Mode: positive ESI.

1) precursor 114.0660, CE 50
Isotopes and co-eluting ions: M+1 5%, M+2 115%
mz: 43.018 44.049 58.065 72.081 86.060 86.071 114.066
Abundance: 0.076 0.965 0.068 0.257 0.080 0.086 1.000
ann: [C2H3O+ (C2H5N3 lost)] [C2H6N+ (C2H2N2O lost)] [C3H8N+ (CN2O lost)] - - [C3H8N3+ (CO lost)] [C4H8N3O+ (precursor)]
Annotation: Likely Creatinine, CN1CC(=O)NC1=N (C4H7N3O, [M+H]+). Class: Carboxylic acids and derivatives. (p = 0.87). Eluted at 8.1 min.
Chance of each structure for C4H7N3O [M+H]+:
  Creatinine, CN1CC(=O)NC1=N: 87%
  none of these: 13%

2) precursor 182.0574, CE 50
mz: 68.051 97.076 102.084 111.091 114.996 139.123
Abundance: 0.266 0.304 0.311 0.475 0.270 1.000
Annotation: Composition C7H13KNO2+; not identified further. This ion alone may not settle the call. Much of the strong signal is not assigned to this ion. The spectrum may be mixed. Eluted at 8.2 min.

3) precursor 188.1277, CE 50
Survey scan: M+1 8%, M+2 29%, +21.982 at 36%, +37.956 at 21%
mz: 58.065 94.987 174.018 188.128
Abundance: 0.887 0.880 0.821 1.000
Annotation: C9H18NO3+; most likely C9H17NO3 as [M+H]+. No structure assigned. Eluted at 8.2 min.

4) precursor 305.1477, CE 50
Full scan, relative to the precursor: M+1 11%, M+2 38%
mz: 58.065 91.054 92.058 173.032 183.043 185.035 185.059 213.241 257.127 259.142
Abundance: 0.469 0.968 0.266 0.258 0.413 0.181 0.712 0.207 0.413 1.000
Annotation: Losses from the precursor: CH2O2 to 259.142. Low-mass fragments fit 91.054 C7H7+, 58.065 C3H8N+. Often a marker: 91.054 (benzyl or tropylium); isomers are possible. Eluted at 8.2 min.

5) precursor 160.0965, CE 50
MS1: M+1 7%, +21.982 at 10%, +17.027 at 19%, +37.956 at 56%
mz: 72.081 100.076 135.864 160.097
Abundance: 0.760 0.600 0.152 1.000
ann: [C4H10N+ (C3H4O3 lost)] [C5H10NO+ (C2H4O2 lost)] - [C7H14NO3+ (precursor)]
Annotation: C7H14NO3+; most likely C7H13NO3 as [M+H]+. No structure assigned. (p = 0.75). Eluted at 8.2 min.

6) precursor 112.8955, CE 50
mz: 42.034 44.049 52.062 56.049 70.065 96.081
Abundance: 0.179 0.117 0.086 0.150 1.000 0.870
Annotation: Unknown. The spectrum may be mixed. Eluted at 8.2 min.

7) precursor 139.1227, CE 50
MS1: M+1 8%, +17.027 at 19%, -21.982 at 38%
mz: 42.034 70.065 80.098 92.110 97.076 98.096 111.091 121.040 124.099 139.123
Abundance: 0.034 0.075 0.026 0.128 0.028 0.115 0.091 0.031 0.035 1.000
ann: [C2H4N+ (C6H11N lost)] [C4H8N+ (C4H7N lost)] - - [C5H9N2+ (C3H6 lost)] [C6H12N+ (C2H3N lost)] [C6H11N2+ (C2H4 lost)] - - [C8H15N2+ (precursor)]
Annotation: Composition C8H15N2+; not identified further. (p = 1.00). Eluted at 8.2 min.

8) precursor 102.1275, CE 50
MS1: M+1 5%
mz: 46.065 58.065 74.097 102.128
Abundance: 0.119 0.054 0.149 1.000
ann: [C2H8N+ (C4H8 lost)] [C3H8N+ (C3H8 lost)] [C4H12N+ (C2H4 lost)] [C6H16N+ (precursor)]
Annotation: Likely Triethylamine, CCN(CC)CC (C6H15N, [M+H]+). (p = 0.71). Eluted at 8.2 min.
Chance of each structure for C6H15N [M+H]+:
  Triethylamine, CCN(CC)CC: 71%
  none of these: 29%

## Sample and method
MS platform: Thermo Orbitrap Exploris 240
Run type: pooled QC
Sample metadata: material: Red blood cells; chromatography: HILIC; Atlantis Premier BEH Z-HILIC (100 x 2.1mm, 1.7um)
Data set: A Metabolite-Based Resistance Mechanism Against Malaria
